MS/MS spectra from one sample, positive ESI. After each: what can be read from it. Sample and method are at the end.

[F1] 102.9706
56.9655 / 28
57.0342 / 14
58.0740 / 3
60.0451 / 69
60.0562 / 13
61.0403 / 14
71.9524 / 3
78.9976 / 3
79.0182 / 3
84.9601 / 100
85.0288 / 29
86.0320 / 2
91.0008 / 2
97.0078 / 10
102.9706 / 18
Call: Reads as calcium adduct ion (CaC2H2NNa+). Estimated probability 0.59. tR 1.8 min.

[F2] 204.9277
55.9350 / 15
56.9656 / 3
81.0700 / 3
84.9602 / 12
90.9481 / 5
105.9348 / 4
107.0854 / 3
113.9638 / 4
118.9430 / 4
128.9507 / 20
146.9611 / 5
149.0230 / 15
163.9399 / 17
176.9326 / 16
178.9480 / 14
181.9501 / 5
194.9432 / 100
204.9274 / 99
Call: Reads as inorganic or metal-containing ion. Estimated probability 0.80. tR 1.8 min.

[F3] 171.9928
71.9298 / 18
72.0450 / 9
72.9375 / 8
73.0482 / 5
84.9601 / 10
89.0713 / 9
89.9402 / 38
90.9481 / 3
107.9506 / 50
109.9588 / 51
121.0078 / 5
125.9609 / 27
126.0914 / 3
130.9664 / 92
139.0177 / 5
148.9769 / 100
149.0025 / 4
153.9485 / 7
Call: Reads as inorganic or metal-containing ion. Estimated probability 0.80. tR 1.9 min.

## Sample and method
MS platform: q-exactive plus
This injection: run type: blank
Project: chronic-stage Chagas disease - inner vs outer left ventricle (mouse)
